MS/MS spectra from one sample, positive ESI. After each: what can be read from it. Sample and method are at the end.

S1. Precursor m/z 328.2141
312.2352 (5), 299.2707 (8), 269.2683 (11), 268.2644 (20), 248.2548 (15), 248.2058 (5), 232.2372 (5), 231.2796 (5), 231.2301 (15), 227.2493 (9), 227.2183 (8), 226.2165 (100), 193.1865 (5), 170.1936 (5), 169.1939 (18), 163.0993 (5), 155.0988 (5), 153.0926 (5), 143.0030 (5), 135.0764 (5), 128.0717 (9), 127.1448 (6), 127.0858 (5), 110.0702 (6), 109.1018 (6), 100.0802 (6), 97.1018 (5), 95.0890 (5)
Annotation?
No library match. No confident formula. Small ions: 169.1939 C12H25+, 109.1018 C8H13+. Retention time: 5.6 min.

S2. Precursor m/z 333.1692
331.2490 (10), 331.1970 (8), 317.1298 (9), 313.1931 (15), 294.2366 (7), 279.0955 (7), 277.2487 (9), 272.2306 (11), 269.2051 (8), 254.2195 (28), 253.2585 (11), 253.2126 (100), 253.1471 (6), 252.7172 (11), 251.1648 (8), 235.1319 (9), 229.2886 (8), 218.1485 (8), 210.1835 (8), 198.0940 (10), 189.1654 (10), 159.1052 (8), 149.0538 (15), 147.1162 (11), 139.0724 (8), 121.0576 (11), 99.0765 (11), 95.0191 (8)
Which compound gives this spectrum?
[M+Na]+ of C14H30O5S; a weak lead is C12-ae1s (tentative), CCCCCCCCCCCCOCCOS(=O)(=O)O or something close to it. Retention time: 5.7 min.

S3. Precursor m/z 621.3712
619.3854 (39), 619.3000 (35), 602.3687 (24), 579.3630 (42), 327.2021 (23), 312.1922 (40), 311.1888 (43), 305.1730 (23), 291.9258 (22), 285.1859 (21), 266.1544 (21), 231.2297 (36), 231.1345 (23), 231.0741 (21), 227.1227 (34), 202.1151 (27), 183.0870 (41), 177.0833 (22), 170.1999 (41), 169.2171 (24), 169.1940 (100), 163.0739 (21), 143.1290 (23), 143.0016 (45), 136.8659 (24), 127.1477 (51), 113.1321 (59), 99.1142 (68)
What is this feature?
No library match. No confident formula. Mass differences fit C2H2O to 579.3630. Small ions: 169.1940 C12H25+, 127.1477 C9H19+, 113.1321 C8H17+. Retention time: 5.7 min.

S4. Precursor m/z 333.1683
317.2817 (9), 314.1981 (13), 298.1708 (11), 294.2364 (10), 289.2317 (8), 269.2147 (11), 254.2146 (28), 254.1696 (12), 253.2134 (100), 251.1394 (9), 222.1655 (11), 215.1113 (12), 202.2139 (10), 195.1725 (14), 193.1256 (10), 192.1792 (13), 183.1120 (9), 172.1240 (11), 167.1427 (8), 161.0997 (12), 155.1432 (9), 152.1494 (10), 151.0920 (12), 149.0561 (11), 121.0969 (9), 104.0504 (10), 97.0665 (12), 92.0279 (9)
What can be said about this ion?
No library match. No confident formula. Mass differences fit SO3 to 253.2134. Small ions: 155.1432 C10H19O+. Retention time: 5.7 min.

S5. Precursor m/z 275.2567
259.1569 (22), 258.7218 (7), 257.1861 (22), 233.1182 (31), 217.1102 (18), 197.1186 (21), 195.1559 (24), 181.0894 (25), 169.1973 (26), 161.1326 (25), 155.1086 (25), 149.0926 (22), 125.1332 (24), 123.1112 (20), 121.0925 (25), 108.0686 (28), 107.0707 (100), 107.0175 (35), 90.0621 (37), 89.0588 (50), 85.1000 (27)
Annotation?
Tentative composition C16H35O3+. This scan alone may not settle the call. Much of the strong signal is not assigned to this ion. Retention time: 5.7 min.

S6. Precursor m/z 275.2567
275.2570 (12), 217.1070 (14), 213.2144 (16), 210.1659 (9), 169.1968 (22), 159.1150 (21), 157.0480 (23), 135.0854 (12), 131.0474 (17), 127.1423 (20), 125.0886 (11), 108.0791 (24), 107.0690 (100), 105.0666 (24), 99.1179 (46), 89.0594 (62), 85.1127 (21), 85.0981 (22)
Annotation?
[M+H]+ of C16H34O3; a weak lead is 2-(2-dodecoxyethoxy)ethanol, CCCCCCCCCCCCOCCOCCO or something close to it. Retention time: 5.8 min.

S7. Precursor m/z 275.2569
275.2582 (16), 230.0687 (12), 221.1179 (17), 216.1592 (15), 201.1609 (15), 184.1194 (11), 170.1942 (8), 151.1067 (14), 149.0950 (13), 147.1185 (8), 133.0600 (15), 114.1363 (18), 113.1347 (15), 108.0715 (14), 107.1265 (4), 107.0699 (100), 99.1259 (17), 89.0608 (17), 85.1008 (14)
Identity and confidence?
Tentative composition C16H35O3+. Retention time: 5.8 min.

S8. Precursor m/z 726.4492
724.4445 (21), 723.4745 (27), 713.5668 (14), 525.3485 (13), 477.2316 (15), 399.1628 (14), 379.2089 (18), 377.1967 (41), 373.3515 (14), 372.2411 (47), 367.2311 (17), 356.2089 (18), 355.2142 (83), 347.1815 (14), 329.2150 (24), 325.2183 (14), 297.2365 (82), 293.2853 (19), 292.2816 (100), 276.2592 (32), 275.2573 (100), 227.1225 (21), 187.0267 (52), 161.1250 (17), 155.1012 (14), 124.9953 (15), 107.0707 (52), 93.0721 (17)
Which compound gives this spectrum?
Tentative composition C32H72NO12S2+. This ion alone may not settle the call. Retention time: 5.8 min.
Peaks:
107.0707: C4H11O3+
187.0267: C4H11O6S+
275.2573: C16H35O3+
325.2183: C19H33O2S+
329.2150: C18H33O3S+
347.1815: C24H27S+
355.2142: C16H35O6S+
372.2411: C27H32O+•
477.2316: C19H41O11S+

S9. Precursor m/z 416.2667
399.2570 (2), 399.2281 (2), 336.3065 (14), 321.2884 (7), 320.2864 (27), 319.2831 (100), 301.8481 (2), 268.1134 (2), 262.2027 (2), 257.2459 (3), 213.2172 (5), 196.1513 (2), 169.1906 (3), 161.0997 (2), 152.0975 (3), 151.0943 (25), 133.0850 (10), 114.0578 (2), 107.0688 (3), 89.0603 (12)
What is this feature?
[M+NH4]+ of C18H38O7S; a weak lead is 2-[2-(2-dodecoxyethoxy)ethoxy]ethyl hydrogen sulfate, CCCCCCCCCCCCOCCOCCOCCOS(=O)(=O)O or something close to it. Retention time: 5.9 min.
Peaks:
89.0603: C4H9O2+
133.0850: C6H13O3+
319.2831: C18H39O4+ loss of H3NO3S
Ranked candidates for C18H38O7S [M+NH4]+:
2-[2-(2-dodecoxyethoxy)ethoxy]ethyl hydrogen sulfate, CCCCCCCCCCCCOCCOCCOCCOS(=O)(=O)O (0.61)
none of these (0.39)

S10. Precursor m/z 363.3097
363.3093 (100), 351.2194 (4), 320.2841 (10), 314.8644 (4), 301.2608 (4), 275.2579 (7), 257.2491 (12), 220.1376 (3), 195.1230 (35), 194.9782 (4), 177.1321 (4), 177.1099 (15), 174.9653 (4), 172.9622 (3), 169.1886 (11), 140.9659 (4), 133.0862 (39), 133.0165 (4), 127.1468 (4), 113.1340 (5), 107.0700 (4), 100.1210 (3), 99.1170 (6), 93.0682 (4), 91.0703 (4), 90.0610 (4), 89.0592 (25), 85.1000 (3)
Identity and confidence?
Likely 3,6,9,12-Tetraoxatetracosan-1-ol, CCCCCCCCCCCCOCCOCCOCCOCCO or a close isomer (C20H42O5, [M+H]+). Class: Organooxygen compounds. Retention time: 5.9 min.
Peaks:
85.1000: C6H13+
99.1170: C7H15+
107.0700: C4H11O3+
127.1468: C9H19+
195.1230: C8H19O5+
275.2579: C16H35O3+ loss of C4H8O2
363.3093: C20H43O5+ precursor
Ranked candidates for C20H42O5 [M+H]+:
3,6,9,12-Tetraoxatetracosan-1-ol, CCCCCCCCCCCCOCCOCCOCCOCCO (0.31)
2-[2-[2-[2-(4-methylundecoxy)ethoxy]ethoxy]ethoxy]ethanol, CCCCCCCC(C)CCCOCCOCCOCCOCCO (0.04)
2-[2-[2-[2-(3-ethyldecoxy)ethoxy]ethoxy]ethoxy]ethanol, CCCCCCCC(CC)CCOCCOCCOCCOCCO (0.03)
none of these (0.62)

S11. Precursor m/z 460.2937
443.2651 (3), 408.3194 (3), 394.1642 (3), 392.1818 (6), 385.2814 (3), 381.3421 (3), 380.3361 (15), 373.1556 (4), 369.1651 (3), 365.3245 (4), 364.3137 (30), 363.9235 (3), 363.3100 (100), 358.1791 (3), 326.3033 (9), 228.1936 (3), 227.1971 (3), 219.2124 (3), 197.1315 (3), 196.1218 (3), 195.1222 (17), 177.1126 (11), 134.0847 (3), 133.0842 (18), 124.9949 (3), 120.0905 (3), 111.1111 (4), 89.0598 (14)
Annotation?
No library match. No confident formula. Mass differences fit SO3 to 380.3361. Small ions: 89.0598 C4H9O2+. Retention time: 5.9 min.

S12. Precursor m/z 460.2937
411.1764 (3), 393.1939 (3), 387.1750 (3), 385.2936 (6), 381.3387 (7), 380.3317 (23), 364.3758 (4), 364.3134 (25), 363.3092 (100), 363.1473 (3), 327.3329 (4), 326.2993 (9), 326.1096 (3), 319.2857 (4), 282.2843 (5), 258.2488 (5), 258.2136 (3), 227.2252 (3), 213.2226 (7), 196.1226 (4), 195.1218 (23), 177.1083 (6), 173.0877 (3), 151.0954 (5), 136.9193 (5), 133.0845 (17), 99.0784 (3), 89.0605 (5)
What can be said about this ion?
[M+NH4]+ of C20H42O8S; a weak lead is CCCCCCCCCCCCOCCOCCOCCOCCOS(=O)(=O)O or something close to it. Class: Organic sulfuric acids and derivatives. Retention time: 5.9 min.
Peaks:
89.0605: C4H9O2+
133.0845: C6H13O3+
151.0954: C6H15O4+
195.1218: C8H19O5+
363.3092: C20H43O5+ loss of H3NO3S
Ranked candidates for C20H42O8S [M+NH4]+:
CCCCCCCCCCCCOCCOCCOCCOCCOS(=O)(=O)O (0.61)
none of these (0.39)

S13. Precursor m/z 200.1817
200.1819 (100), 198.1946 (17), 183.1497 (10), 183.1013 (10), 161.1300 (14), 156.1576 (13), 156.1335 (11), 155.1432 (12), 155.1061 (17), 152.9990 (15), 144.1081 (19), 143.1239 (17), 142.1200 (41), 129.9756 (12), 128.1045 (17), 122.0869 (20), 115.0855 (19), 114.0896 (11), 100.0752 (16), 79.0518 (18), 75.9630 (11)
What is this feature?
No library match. No confident formula. Retention time: 6.0 min.

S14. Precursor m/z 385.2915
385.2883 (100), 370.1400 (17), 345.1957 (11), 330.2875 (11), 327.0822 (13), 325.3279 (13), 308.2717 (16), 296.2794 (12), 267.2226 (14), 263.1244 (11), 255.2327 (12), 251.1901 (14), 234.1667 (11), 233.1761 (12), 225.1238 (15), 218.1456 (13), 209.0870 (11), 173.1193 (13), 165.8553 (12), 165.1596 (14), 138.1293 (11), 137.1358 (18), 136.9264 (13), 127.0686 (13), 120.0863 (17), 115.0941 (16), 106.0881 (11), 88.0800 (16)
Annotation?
Composition C20H42NaO5+; not identified further. This ion alone may not settle the call. Much of the strong signal is not assigned to this ion. Retention time: 6.0 min.

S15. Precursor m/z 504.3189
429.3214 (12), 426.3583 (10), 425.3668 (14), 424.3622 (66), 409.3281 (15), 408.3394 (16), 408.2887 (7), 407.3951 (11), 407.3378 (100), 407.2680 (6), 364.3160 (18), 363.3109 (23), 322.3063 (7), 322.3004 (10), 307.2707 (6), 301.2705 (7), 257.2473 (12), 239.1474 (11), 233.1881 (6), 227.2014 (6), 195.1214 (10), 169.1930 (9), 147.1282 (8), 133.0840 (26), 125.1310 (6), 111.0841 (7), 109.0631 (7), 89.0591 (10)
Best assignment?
Tentative composition C22H50NO9S+. This scan alone may not settle the call. Retention time: 6.1 min.

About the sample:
Source: Homo sapiens
MS platform: maXis
Material: skin swab, ring finger
Extract: ethanol-water (1:1)
Method: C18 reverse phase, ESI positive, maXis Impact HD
Clinical group: healthy
Study: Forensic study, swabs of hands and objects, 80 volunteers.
